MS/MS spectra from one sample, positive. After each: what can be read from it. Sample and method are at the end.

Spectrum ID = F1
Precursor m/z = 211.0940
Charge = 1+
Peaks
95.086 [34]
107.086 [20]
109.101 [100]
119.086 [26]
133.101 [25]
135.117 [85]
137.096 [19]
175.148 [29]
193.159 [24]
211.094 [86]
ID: Ion C9H16NaO4+, likely [M+Na]+ of C9H16O4; structure open. Retention time: 175 s.
Possible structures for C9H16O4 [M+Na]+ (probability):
  Azelaic acid, O=C(O)CCCCCCCC(=O)O: 11%
  4,6-dihydroxy-3,5,7-trimethyloxepan-2-one, CC1OC(=O)C(C)C(O)C(C)C1O: 4%
  none of these: 85%
Fragment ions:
  95.086: C7H11+
  107.086: C8H11+
  109.101: C8H13+
  119.086: C9H11+ loss of H5NaO4
  137.096: C9H13O+ loss of H3NaO3
  211.094: precursor

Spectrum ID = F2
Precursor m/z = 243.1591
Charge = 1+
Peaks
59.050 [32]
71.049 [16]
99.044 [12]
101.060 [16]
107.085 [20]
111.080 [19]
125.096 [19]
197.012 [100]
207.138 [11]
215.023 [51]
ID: Tentative composition C13H23O4+. Some main peaks are unassigned, so the spectrum may be mixed. Retention time: 161 s.

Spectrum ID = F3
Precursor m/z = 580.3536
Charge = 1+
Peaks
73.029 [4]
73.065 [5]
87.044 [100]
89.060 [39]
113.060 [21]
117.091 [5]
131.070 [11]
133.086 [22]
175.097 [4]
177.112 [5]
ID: Tentative composition C24H54NO14+. Likely class: Organooxygen compounds. Retention time: 157 s.
Possible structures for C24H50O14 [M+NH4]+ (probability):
  OCCOCCOCCOCCOCCOCCOCCOCCOCCOCCOCCOCCOO: 20%
  OCCOCCOCCOCCOCCOCCOOCCOCCOCCOCCOCCOCCO: 4%
  none of these: 76%
Fragment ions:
  73.029: C3H5O2+
  73.065: C4H9O+
  87.044: C4H7O2+
  89.060: C4H9O2+
  113.060: C6H9O2+
  117.091: C6H13O2+
  131.070: C6H11O3+
  133.086: C6H13O3+
  175.097: C8H15O4+
  177.112: C8H17O4+

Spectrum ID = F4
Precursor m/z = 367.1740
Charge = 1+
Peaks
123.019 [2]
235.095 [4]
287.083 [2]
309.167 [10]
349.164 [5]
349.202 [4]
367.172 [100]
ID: Ion C17H28NaO7+, likely [M+Na]+ of C17H28O7; structure open. Retention time: 153 s.
Possible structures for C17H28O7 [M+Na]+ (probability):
  Monic acid A, CC(=CC(=O)O)CC1OCC(CC2OC2C(C)C(C)O)C(O)C1O: 6%
  CC(=CC(=O)O)C(O)C1OCC(CC=CC(C)C(C)O)C(O)C1O: 5%
  none of these: 89%
Fragment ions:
  309.167: C15H26NaO5+ loss of C2H2O2
  349.164: C17H26NaO6+ loss of H2O
  367.172: precursor

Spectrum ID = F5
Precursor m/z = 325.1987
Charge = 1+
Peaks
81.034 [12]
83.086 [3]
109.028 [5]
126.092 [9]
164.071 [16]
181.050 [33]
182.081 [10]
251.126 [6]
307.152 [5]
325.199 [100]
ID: Tentative composition C16H30NaO5+. This scan alone may not settle the call. Retention time: 157 s.

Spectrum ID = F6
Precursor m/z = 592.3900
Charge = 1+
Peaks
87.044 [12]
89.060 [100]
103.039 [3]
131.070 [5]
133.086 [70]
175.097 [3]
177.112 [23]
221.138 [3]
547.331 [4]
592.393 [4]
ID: Ion C26H58NO13+, likely [M+NH4]+ of C26H54O13; structure open. Likely class: Organooxygen compounds. Retention time: 164 s.
Possible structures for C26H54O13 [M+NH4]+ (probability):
  CCOCCOCCOCCOCCOCCOCCOCCOCCOCCOCCOCCOCCO: 43%
  OCCOCCOCCOCCOCCOCCCCOCCOCCOCCOCCOCCOCCO: 5%
  none of these: 52%
Fragment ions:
  87.044: C4H7O2+
  89.060: C4H9O2+
  131.070: C6H11O3+
  133.086: C6H13O3+
  177.112: C8H17O4+
  547.331: C24H51O13+ loss of C2H7N
  592.393: precursor

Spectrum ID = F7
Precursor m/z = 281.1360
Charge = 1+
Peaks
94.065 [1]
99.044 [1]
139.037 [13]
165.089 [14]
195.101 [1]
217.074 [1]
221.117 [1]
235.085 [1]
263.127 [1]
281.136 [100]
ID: Ion C13H22NaO5+, likely [M+Na]+ of C13H22O5; structure open. Retention time: 155 s.
Fragment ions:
  99.044: C5H7O2+
  139.037: C5H8NaO3+
  165.089: C8H14NaO2+
  195.101: C11H15O3+ loss of C2H7NaO2
  221.117: C13H17O3+ loss of H5NaO2
  281.136: precursor

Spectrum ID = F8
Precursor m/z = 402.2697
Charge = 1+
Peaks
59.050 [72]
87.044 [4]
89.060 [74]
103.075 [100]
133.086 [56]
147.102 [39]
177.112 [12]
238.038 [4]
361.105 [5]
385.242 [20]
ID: [M+NH4]+ of C17H36O9; best candidate, uncertain: COCCOCCOCCOCCOCCOCCOCCOCCO. Likely class: Organooxygen compounds. Retention time: 156 s.
Possible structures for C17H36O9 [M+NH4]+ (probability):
  COCCOCCOCCOCCOCCOCCOCCOCCO: 70%
  none of these: 30%
Fragment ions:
  59.050: C3H7O+
  87.044: C4H7O2+
  89.060: C4H9O2+
  103.075: C5H11O2+
  133.086: C6H13O3+
  147.102: C7H15O3+
  177.112: C8H17O4+

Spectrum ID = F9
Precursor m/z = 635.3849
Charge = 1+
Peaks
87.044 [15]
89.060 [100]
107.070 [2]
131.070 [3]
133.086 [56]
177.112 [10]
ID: [M+H]+ of C28H58O15, probably HO-PEG14-OH, OCCOCCOCCOCCOCCOCCOCCOCCOCCOCCOCCOCCOCCOCCO. Likely class: Organooxygen compounds. Retention time: 171 s.
Possible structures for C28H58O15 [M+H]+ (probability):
  HO-PEG14-OH, OCCOCCOCCOCCOCCOCCOCCOCCOCCOCCOCCOCCOCCOCCO: 83%
  none of these: 17%
Fragment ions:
  87.044: C4H7O2+
  89.060: C4H9O2+ from *CCOCCO
  133.086: C6H13O3+ from *CCOCCOCCO
  177.112: C8H17O4+ from *CCOCCOCCOCCO

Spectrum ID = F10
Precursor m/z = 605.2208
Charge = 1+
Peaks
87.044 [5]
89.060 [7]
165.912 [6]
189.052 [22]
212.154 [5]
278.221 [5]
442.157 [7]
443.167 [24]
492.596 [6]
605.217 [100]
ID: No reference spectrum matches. Ranked ion formulas (unconfirmed): C28H38NaO13+ (67% of fragment height). Losses from the precursor: C6H10O5 to 443.167. Fragments with one fitting formula: 89.060 C4H9O2+, 87.044 C4H7O2+. Often a marker: 89.060 (polyethylene glycol unit); isomers are possible. Retention time: 165 s.

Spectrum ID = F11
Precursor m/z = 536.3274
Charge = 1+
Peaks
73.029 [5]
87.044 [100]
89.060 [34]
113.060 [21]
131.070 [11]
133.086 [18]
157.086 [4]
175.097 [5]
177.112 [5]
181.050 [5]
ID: Ion C22H50NO13+, likely [M+NH4]+ of C22H46O13; structure open. Likely class: Organooxygen compounds. Retention time: 153 s.
Fragment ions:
  73.029: C3H5O2+
  87.044: C4H7O2+
  89.060: C4H9O2+
  113.060: C6H9O2+
  131.070: C6H11O3+
  133.086: C6H13O3+
  157.086: C8H13O3+
  175.097: C8H15O4+
  177.112: C8H17O4+
  181.050: C9H9O4+

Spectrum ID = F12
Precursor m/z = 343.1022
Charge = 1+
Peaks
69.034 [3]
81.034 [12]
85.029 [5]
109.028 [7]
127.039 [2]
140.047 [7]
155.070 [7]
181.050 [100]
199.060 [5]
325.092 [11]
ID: Tentatively COc1cc(C(=O)OCC2OC(O)C(O)C(O)C2O)cc(OC)c1O or a related isomer (C15H20O10, [M+H-H2O]+). Likely class: Tannins. Retention time: 158 s.
Possible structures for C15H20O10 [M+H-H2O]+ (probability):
  COc1cc(C(=O)OCC2OC(O)C(O)C(O)C2O)cc(OC)c1O: 59%
  Benzoic acid + 1O, 2MeO, O-Hex, COc1cc(C(=O)OC2OC(CO)C(O)C(O)C2O)cc(OC)c1O: 5%
  none of these: 36%
Fragment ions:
  81.034: C5H5O+
  85.029: C4H5O2+
  109.028: C6H5O2+
  155.070: C8H11O3+
  181.050: C9H9O4+
  199.060: C9H11O5+
  325.092: C15H17O8+ loss of H2O

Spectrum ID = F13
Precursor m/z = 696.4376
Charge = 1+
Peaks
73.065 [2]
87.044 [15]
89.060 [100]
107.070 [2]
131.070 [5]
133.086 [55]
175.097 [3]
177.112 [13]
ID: [M+NH4]+ of C30H62O16, probably HO-PEG15-OH, OCCOCCOCCOCCOCCOCCOCCOCCOCCOCCOCCOCCOCCOCCOCCO. Likely class: Organooxygen compounds. Retention time: 173 s.
Possible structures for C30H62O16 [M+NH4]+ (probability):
  HO-PEG15-OH, OCCOCCOCCOCCOCCOCCOCCOCCOCCOCCOCCOCCOCCOCCOCCO: 89%
  none of these: 11%
Fragment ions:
  87.044: C4H7O2+
  89.060: C4H9O2+ from *CCOCCO
  131.070: C6H11O3+
  133.086: C6H13O3+ from *CCOCCOCCO
  177.112: C8H17O4+ from *CCOCCOCCOCCO

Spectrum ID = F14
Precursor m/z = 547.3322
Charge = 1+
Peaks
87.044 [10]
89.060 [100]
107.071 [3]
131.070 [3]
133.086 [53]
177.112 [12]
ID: [M+H]+ of C24H50O13; best candidate, uncertain: dodecaethylene glycol, OCCOCCOCCOCCOCCOCCOCCOCCOCCOCCOCCOCCO. Likely class: Organooxygen compounds. Retention time: 163 s.
Possible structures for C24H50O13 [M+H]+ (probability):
  dodecaethylene glycol, OCCOCCOCCOCCOCCOCCOCCOCCOCCOCCOCCOCCO: 60%
  none of these: 40%
Fragment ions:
  87.044: C4H7O2+
  89.060: C4H9O2+
  133.086: C6H13O3+
  177.112: C8H17O4+

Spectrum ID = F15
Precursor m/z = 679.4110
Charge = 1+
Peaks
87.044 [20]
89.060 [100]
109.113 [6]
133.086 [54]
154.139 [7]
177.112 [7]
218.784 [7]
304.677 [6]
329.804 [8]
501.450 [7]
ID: [M+H]+ of C30H62O16, probably HO-PEG15-OH, OCCOCCOCCOCCOCCOCCOCCOCCOCCOCCOCCOCCOCCOCCOCCO. Likely class: Organooxygen compounds. Retention time: 175 s.
Possible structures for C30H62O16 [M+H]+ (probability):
  HO-PEG15-OH, OCCOCCOCCOCCOCCOCCOCCOCCOCCOCCOCCOCCOCCOCCOCCO: 84%
  none of these: 16%
Fragment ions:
  87.044: C4H7O2+
  89.060: C4H9O2+ from *CCOCCO
  133.086: C6H13O3+ from *CCOCCOCCO
  177.112: C8H17O4+ from *CCOCCOCCOCCO

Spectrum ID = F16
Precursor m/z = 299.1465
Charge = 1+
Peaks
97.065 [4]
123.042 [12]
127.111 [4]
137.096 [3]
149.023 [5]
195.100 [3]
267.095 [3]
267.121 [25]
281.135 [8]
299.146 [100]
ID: Tentative composition C13H24NaO6+. Retention time: 161 s.
Fragment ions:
  97.065: C6H9O+
  123.042: C5H8NaO2+
  127.111: C8H15O+
  137.096: C9H13O+
  267.121: C12H20NaO5+ loss of CH4O
  281.135: C13H22NaO5+ loss of H2O
  299.146: precursor

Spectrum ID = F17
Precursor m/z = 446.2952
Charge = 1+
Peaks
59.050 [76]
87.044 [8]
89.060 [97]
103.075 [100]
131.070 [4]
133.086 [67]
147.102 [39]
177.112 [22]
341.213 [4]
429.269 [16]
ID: [M+NH4]+ of C19H40O10, probably nonaethylene glycol monomethyl ether, COCCOCCOCCOCCOCCOCCOCCOCCOCCO. Likely class: Organooxygen compounds. Retention time: 163 s.
Possible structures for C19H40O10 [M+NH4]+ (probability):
  nonaethylene glycol monomethyl ether, COCCOCCOCCOCCOCCOCCOCCOCCOCCO: 74%
  none of these: 26%
Fragment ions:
  59.050: C3H7O+
  87.044: C4H7O2+
  89.060: C4H9O2+
  103.075: C5H11O2+ from *CCOCCOC
  131.070: C6H11O3+
  133.086: C6H13O3+
  147.102: C7H15O3+ from *CCOCCOCCOC
  177.112: C8H17O4+
  429.269: C19H41O10+ loss of NH3

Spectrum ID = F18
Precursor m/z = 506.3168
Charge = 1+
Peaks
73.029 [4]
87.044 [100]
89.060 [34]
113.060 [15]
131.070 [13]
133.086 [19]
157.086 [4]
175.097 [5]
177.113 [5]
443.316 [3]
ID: Tentative composition C21H48NO12+. Likely class: Organooxygen compounds. Retention time: 157 s.
Possible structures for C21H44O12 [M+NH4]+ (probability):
  OCCOCCOCC(COCCOCCO)(COCCOCCO)COCCOCCO: 10%
  COC(O)COCCOCCOCCOCCOCCOCCOCCOCCOCCO: 5%
  none of these: 85%
Fragment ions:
  73.029: C3H5O2+
  87.044: C4H7O2+
  89.060: C4H9O2+
  113.060: C6H9O2+
  131.070: C6H11O3+
  133.086: C6H13O3+
  157.086: C8H13O3+
  175.097: C8H15O4+
  177.113: C8H17O4+

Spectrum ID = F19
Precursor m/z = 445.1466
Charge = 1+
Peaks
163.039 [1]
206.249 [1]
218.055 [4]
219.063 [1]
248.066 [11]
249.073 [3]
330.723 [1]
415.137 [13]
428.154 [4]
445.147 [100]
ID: Tentatively COc1cc(C(O)C(CO)Oc2c(OC)cc(C(=O)CCO)cc2OC)ccc1O or a related isomer (C21H26O9, [M+Na]+). Retention time: 160 s.
Possible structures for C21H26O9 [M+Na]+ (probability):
  COc1cc(C(O)C(CO)Oc2c(OC)cc(C(=O)CCO)cc2OC)ccc1O: 31%
  none of these: 69%
Fragment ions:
  163.039: C9H7O3+
  218.055: C10H11NaO4+•
  219.063: C10H12NaO4+
  248.066: C11H13NaO5+•
  249.073: C11H14NaO5+
  415.137: C20H24NaO8+ loss of CH2O
  445.147: precursor

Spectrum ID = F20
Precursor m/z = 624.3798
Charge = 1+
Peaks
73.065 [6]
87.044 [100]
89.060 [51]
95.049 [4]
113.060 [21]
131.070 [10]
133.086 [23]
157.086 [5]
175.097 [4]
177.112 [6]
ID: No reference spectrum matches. No formula scored well. Fragments with one fitting formula: 157.086 C8H13O3+, 133.086 C6H13O3+, 131.070 C6H11O3+, 113.060 C6H9O2+, 89.060 C4H9O2+, 87.044 C4H7O2+, 73.065 C4H9O+. Often a marker: 133.086 (polyethylene glycol unit), 89.060 (polyethylene glycol unit); isomers are possible. Retention time: 162 s.

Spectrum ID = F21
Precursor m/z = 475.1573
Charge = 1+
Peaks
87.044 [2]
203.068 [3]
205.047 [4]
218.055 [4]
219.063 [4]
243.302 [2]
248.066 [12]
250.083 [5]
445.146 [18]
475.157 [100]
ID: Ion C22H28NaO10+, likely [M+Na]+ of C22H28O10; structure open. Retention time: 159 s.
Possible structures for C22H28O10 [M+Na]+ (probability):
  COc1cc(C(O)C(CO)Oc2c(OC)cc(C(=O)CCO)cc2OC)cc(OC)c1O (in silico): 11%
  COc1cc(C(O)C(CO)Oc2c(OC)cc(C3OC3CO)cc2OC)cc(OC)c1O (in silico): 3%
  none of these: 86%
Fragment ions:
  87.044: C4H7O2+
  203.068: C10H12NaO3+
  205.047: C9H10NaO4+
  218.055: C10H11NaO4+•
  219.063: C10H12NaO4+
  248.066: C11H13NaO5+•
  475.157: precursor

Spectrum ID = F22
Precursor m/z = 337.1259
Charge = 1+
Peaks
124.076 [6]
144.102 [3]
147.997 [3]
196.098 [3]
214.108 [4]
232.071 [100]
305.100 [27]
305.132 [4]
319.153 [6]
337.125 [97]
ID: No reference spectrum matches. No formula scored well. Losses from the precursor: CH4O to 305.100. Fragments with one fitting formula: 124.076 C7H10NO+. Retention time: 155 s.

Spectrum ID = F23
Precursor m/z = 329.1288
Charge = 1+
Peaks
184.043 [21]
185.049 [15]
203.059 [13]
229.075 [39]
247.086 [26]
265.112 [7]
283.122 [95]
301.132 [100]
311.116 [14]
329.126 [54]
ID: Likely metal adduct ion. Retention time: 166 s.

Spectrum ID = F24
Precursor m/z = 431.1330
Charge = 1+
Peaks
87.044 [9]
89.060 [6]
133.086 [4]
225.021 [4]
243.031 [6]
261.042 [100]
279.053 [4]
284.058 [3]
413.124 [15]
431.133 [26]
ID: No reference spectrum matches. No formula scored well. Fragments with one fitting formula: 89.060 C4H9O2+, 87.044 C4H7O2+. Retention time: 176 s.

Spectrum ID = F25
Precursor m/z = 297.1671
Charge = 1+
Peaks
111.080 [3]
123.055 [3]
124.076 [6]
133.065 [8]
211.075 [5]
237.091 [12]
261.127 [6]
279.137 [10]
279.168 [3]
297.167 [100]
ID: Tentative composition C14H26NaO5+. The call may need more than this one scan. Retention time: 163 s.

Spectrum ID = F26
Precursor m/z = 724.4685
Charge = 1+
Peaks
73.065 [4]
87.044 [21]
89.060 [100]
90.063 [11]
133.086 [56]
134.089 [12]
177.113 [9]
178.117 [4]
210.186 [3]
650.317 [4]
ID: Tentative composition C32H70NO16+. Retention time: 176 s.
Possible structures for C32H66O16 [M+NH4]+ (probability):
  OCCOCCOCCOCCOCCOCCOCCOCCCCOCCOCCOCCOCCOCCOCCOCCO (in silico): 11%
  CCOCCOCCOCCOCCOCCOCCOCCOCCOCCOCCOCCOCCOCCOCCOCCO: 4%
  none of these: 85%
Fragment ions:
  87.044: C4H7O2+
  89.060: C4H9O2+
  133.086: C6H13O3+
  177.113: C8H17O4+

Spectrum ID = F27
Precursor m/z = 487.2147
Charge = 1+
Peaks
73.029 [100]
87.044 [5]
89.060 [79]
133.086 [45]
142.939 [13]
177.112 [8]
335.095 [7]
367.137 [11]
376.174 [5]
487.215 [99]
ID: Ion C21H36NaO11+, likely [M+Na]+ of C21H36O11; structure open. Retention time: 167 s.
Fragment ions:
  73.029: C3H5O2+
  87.044: C4H7O2+
  89.060: C4H9O2+
  133.086: C6H13O3+
  177.112: C8H17O4+
  335.095: C11H20NaO10+
  367.137: C16H24NaO8+
  487.215: precursor

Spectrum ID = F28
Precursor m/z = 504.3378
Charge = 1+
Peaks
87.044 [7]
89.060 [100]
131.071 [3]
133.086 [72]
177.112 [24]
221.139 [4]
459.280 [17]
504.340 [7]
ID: [M+NH4]+ of C22H46O11; best candidate, uncertain: CCOCCOCCOCCOCCOCCOCCOCCOCCOCCOCCO. Likely class: Organooxygen compounds. Retention time: 153 s.
Possible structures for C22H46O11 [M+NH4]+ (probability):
  CCOCCOCCOCCOCCOCCOCCOCCOCCOCCOCCO: 64%
  OCCOCCOCCOCCOCCCCOCCOCCOCCOCCOCCO: 3%
  none of these: 33%
Fragment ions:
  87.044: C4H7O2+
  89.060: C4H9O2+
  133.086: C6H13O3+
  177.112: C8H17O4+
  459.280: C20H43O11+ loss of C2H7N
  504.340: precursor

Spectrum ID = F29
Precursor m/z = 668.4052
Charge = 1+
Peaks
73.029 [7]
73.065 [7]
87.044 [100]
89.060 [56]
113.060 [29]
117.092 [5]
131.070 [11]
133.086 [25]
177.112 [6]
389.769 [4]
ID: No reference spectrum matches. No formula scored well. Fragments with one fitting formula: 133.086 C6H13O3+, 131.070 C6H11O3+, 113.060 C6H9O2+, 89.060 C4H9O2+, 87.044 C4H7O2+, 73.065 C4H9O+, 73.029 C3H5O2+. Often a marker: 133.086 (polyethylene glycol unit), 89.060 (polyethylene glycol unit); isomers are possible. Retention time: 166 s.

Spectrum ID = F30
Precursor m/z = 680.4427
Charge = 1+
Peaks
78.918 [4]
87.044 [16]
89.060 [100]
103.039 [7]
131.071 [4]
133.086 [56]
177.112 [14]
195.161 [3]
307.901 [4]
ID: Ion C30H66NO15+, likely [M+NH4]+ of C30H62O15; structure open. Likely class: Organooxygen compounds. Retention time: 172 s.
Possible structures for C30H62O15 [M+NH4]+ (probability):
  CCOCCOCCOCCOCCOCCOCCOCCOCCOCCOCCOCCOCCOCCOCCO: 43%
  OCCOCCOCCOCCOCCOCCOCCCCOCCOCCOCCOCCOCCOCCOCCO: 17%
  none of these: 40%
Fragment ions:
  87.044: C4H7O2+
  89.060: C4H9O2+
  103.039: C4H7O3+
  133.086: C6H13O3+
  177.112: C8H17O4+

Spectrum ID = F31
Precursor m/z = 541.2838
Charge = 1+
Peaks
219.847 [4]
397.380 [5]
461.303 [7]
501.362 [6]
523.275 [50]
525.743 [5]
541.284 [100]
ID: Ion C22H46NaO13+, likely [M+Na]+ of C22H46O13; structure open. Another ion of the same compound would help confirm this. Retention time: 154 s.
Fragment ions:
  523.275: C22H44NaO12+ loss of H2O
  541.284: precursor

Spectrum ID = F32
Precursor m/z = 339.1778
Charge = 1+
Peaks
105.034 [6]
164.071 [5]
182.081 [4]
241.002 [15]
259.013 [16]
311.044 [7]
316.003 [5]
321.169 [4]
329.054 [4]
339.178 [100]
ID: Tentative composition C16H28NaO6+. Retention time: 161 s.

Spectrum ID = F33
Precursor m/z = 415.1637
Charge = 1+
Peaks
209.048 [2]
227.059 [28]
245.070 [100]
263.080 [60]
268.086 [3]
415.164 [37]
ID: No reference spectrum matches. No formula scored well. Retention time: 176 s.

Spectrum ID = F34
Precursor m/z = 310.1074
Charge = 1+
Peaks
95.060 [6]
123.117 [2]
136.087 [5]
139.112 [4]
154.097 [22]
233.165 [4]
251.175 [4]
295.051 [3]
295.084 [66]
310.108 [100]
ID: Ion C18H16NO4+, likely [M+H]+ of C18H15NO4; structure open. Retention time: 156 s.
Fragment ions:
  295.084: C17H13NO4+•
  310.108: precursor

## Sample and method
Organism: Homo sapiens
Acquired on: Q Exactive
Study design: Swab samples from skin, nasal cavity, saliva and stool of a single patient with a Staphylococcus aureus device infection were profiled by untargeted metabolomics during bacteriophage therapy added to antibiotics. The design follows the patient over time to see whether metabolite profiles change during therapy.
Sample: clinical group: Staphylococcus aureus device infection; time: day 26; method: C18 reverse phase, positive ESI, Q Exactive; material: feces swab; extract: ethanol-water (9:1); treatment: bacteriophage therapy with antibiotics
Project: Bacteriophage
Keywords: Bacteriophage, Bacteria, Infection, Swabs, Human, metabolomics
